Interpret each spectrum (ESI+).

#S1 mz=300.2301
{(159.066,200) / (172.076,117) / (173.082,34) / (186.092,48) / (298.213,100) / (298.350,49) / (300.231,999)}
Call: Tentatively 2-Undecyl-4(1H)-quinolinone, CCCCCCCCCCCc1cc(=O)c2ccccc2[nH]1 or a related isomer (C20H29NO, [M+H]+). Likely class: Quinolines and derivatives. tR 8.1 min.
Peak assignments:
m/z 300.231 C20H30NO+ precursor
m/z 186.092 C12H12NO+
m/z 172.076 C11H10NO+
Possible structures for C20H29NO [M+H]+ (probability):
0.65 2-Undecyl-4(1H)-quinolinone, CCCCCCCCCCCc1cc(=O)c2ccccc2[nH]1
0.35 other

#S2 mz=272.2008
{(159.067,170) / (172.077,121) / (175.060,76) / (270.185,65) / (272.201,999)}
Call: Tentatively 2-Nonylquinolin-4(1h)-One, CCCCCCCCCc1cc(=O)c2ccccc2[nH]1 (C18H25NO, [M+H]+). Likely class: Quinolines and derivatives. tR 8.4 min.
Peak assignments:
m/z 272.201 C18H26NO+ precursor
m/z 172.077 C11H10NO+
Possible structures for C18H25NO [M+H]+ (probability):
0.52 2-Nonylquinolin-4(1h)-One, CCCCCCCCCc1cc(=O)c2ccccc2[nH]1
0.48 other

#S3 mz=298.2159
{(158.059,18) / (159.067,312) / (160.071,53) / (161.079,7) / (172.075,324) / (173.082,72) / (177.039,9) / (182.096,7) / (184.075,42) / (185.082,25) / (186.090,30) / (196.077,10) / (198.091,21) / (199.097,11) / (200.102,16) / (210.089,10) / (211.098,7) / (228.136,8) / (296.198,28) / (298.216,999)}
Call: Tentatively CCCCCCCCC=CCc1cc(=O)c2ccccc2[nH]1 or a related isomer (C20H27NO, [M+H]+). Likely class: Quinolines and derivatives. tR 7.6 min.
Peak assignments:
m/z 298.216 C20H28NO+ precursor
m/z 198.091 C13H12NO+
m/z 186.090 C12H12NO+
m/z 184.075 C12H10NO+
m/z 172.075 C11H10NO+
m/z 158.059 C10H8NO+
Possible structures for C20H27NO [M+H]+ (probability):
0.53 CCCCCCCCC=CCc1cc(=O)c2ccccc2[nH]1
0.06 2-[(E)-dec-1-enyl]-1-methylquinolin-4-one, CCCCCCCCC=Cc1cc(=O)c2ccccc2n1C
0.04 2-octyl-1-prop-1-enylquinolin-4-one, CC=Cn1c(CCCCCCCC)cc(=O)c2ccccc21
0.37 other

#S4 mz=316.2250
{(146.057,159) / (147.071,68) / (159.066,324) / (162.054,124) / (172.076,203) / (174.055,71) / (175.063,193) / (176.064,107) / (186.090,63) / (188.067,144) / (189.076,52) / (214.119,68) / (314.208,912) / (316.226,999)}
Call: Likely formula C20H29NO2 ([M+H]+, ion C20H30NO2+). tR 8.0 min.

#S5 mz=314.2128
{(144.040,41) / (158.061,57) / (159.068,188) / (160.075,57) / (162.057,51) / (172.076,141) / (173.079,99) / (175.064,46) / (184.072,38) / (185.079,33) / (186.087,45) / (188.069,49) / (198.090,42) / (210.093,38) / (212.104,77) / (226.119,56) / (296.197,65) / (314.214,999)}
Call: Likely formula C20H27NO2 ([M+H]+, ion C20H28NO2+). Likely class: Quinolines and derivatives. tR 7.3 min.
Peak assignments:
m/z 314.214 C20H28NO2+ precursor
m/z 296.197 C20H26NO+ loss of H2O
m/z 198.090 C13H12NO+
m/z 188.069 C11H10NO2+
m/z 172.076 C11H10NO+
m/z 160.075 C10H10NO+
m/z 158.061 C10H8NO+
Possible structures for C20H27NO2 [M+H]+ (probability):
0.44 2-((Z)-undec-4'-enyl)-4-hydroxyquinoline N-oxide, CCCCCCC=CCCCc1cc(O)c2ccccc2[n+]1[O-]
0.56 other

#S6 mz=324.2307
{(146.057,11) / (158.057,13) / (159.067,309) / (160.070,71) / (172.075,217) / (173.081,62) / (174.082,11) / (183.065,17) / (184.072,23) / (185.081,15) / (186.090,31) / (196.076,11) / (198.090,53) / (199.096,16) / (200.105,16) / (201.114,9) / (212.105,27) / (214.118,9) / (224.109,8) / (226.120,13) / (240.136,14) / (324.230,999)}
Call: Best ion formula, uncertain: C22H30NO+. tR 7.6 min.
Peak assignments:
m/z 324.230 C22H30NO+ precursor
m/z 240.136 C16H18NO+ loss of C6H12
m/z 226.120 C15H16NO+ loss of C7H14
m/z 212.105 C14H14NO+
m/z 200.105 C13H14NO+
m/z 198.090 C13H12NO+
m/z 186.090 C12H12NO+
m/z 172.075 C11H10NO+

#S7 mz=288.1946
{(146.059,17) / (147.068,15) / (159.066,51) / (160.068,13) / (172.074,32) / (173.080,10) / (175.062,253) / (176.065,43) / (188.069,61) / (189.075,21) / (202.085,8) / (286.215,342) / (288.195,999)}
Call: The ion is C18H26NO2+. tR 7.5 min.

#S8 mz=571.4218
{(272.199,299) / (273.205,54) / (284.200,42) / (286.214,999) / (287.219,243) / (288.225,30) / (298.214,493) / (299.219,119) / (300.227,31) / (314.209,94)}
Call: The ion at 286.214 would be the monomer if this is a proton-bound dimer. Candidate ion formulas, none certain: C32H59O8+ (score 0.17, explains 96%). tR 7.4 min.

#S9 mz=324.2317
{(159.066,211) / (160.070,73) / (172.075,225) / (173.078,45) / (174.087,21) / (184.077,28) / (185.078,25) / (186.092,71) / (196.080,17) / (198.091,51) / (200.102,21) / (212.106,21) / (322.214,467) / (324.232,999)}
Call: The ion is C22H30NO+. Likely class: Quinolines and derivatives. tR 7.8 min.
Peak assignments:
m/z 324.232 C22H30NO+ precursor
m/z 212.106 C14H14NO+
m/z 198.091 C13H12NO+
m/z 186.092 C12H12NO+
m/z 184.077 C12H10NO+
m/z 172.075 C11H10NO+

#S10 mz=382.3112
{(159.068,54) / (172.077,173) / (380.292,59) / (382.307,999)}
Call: Likely formula C26H39NO ([M+H]+, ion C26H40NO+). Likely class: Quinolines and derivatives. A better scan would help confirm this. tR 9.9 min.
Peak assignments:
m/z 382.307 C26H40NO+ precursor
m/z 172.077 C11H10NO+
Possible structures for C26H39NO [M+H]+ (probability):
0.11 CCCCCCC=CCCCCCCCCCc1cc(=O)c2ccccc2[nH]1 (in silico)
0.89 other

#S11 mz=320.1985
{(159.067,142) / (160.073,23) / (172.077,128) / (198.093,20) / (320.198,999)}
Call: Tentatively CCCCCCCCC=CCc1cc(=O)c2ccccc2[nH]1 or a related isomer (C20H27NO, [M+Na]+). Likely class: Quinolines and derivatives. Another ion of the same compound would help confirm this. tR 7.3 min.
Peak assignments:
m/z 320.198 C20H27NNaO+ precursor
m/z 198.093 C13H12NO+
m/z 172.077 C11H10NO+
m/z 160.073 C8H11NNaO+

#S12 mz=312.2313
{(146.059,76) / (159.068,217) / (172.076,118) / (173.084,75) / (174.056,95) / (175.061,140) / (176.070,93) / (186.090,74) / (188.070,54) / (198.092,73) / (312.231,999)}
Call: Best ion formula, uncertain: C21H30NO+. tR 7.8 min.
Peak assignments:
m/z 312.231 C21H30NO+ precursor
m/z 198.092 C13H12NO+
m/z 186.090 C12H12NO+
m/z 172.076 C11H10NO+
m/z 146.059 C9H8NO+
Possible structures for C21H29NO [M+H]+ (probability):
0.15 2-(3'-(2'-hexylcyclopropyl)propyl)-4-hydroxyquinoline, CCCCCCC1CC1CCCc1cc(=O)c2ccccc2[nH]1
0.06 CCCCCCC=CCCCCc1cc(=O)c2ccccc2[nH]1 (in silico)
0.79 other

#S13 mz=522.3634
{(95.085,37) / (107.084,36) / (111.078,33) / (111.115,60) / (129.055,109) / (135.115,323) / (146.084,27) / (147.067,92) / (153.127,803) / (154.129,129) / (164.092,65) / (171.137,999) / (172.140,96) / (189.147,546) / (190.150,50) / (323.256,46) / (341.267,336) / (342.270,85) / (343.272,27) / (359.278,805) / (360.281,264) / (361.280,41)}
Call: Likely formula C26H48O9 ([M+NH4]+, ion C26H52NO9+). Likely class: Fatty Acyls. tR 8.3 min.
Peak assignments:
m/z 359.278 C20H39O5+
m/z 341.267 C20H37O4+
m/z 189.147 C10H21O3+
m/z 171.137 C10H19O2+
m/z 164.092 C6H14NO4+
m/z 153.127 C10H17O+
m/z 135.115 C10H15+
m/z 129.055 C6H9O3+
Possible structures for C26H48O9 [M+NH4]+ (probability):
0.30 Rha-C10-C10, CCCCCCCC(CC(=O)O)OC(=O)CC(CCCCCCC)OC1OC(C)C(O)C(O)C1O
0.70 other

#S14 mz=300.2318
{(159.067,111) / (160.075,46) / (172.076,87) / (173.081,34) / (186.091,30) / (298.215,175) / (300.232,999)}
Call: The ion is C20H30NO+. Likely class: Quinolines and derivatives. tR 8.1 min.
Peak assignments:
m/z 300.232 C20H30NO+ precursor
m/z 186.091 C12H12NO+
m/z 172.076 C11H10NO+
m/z 160.075 C10H10NO+

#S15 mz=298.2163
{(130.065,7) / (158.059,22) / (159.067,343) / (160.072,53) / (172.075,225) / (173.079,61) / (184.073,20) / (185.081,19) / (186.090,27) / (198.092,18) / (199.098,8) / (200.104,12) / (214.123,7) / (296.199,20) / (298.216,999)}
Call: Tentatively CCCCCCCCC=CCc1cc(=O)c2ccccc2[nH]1 or a related isomer (C20H27NO, [M+H]+). Likely class: Quinolines and derivatives. tR 7.5 min.
Peak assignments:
m/z 298.216 C20H28NO+ precursor
m/z 198.092 C13H12NO+
m/z 186.090 C12H12NO+
m/z 184.073 C12H10NO+
m/z 172.075 C11H10NO+
m/z 158.059 C10H8NO+
Possible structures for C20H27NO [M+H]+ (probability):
0.53 CCCCCCCCC=CCc1cc(=O)c2ccccc2[nH]1
0.06 2-[(E)-dec-1-enyl]-1-methylquinolin-4-one, CCCCCCCCC=Cc1cc(=O)c2ccccc2n1C
0.04 2-octyl-1-prop-1-enylquinolin-4-one, CC=Cn1c(CCCCCCCC)cc(=O)c2ccccc21
0.37 other

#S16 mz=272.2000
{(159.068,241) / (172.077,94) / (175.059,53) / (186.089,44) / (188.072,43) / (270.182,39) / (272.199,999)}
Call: [M+H]+ of C18H25NO; probably 2-Nonylquinolin-4(1h)-One, CCCCCCCCCc1cc(=O)c2ccccc2[nH]1 or a near isomer. tR 7.9 min.
Peak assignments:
m/z 272.199 C18H26NO+ precursor
m/z 186.089 C12H12NO+ loss of C6H14
m/z 172.077 C11H10NO+
Possible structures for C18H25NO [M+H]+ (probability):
0.31 2-Nonylquinolin-4(1h)-One, CCCCCCCCCc1cc(=O)c2ccccc2[nH]1
0.04 3-methyl-2-octyl-1H-quinolin-4-one, CCCCCCCCc1[nH]c2ccccc2c(=O)c1C
0.65 other

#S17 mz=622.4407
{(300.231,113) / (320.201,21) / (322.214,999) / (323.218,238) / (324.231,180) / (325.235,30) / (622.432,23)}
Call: Candidate ion formulas, none certain: C32H65NO8P+ (score 0.37, explains 97%). tR 7.8 min.

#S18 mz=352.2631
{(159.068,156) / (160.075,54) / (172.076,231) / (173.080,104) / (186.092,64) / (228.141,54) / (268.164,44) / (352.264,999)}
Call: Tentatively 2-pentadeca-6,9-dienyl-1H-quinolin-4-one, CCCCCC=CCC=CCCCCCc1cc(=O)c2ccccc2[nH]1 or a related isomer (C24H33NO, [M+H]+). Likely class: Quinolines and derivatives. tR 8.5 min.
Peak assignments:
m/z 352.264 C24H34NO+ precursor
m/z 186.092 C12H12NO+
m/z 172.076 C11H10NO+
m/z 160.075 C10H10NO+
Possible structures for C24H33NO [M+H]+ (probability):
0.55 2-pentadeca-6,9-dienyl-1H-quinolin-4-one, CCCCCC=CCC=CCCCCCc1cc(=O)c2ccccc2[nH]1
0.45 other

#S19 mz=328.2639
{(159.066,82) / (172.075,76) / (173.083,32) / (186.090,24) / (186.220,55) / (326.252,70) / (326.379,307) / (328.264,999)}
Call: The ion is C22H34NO+. tR 9.0 min.

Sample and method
Listed for the study as a whole: Pseudomonas, Stenotrophomonas, Achromobacter
Instrument: maXis
Study design: Microbial isolates from cystic fibrosis lungs (Pseudomonas, Stenotrophomonas, Achromobacter) were profiled by LC-MS. Runs include cultures on different media, with no defined treatment comparison.
Material: bacterial culture
Health: cystic fibrosis lung isolate
Title: MicrobialIsolates CFlungs
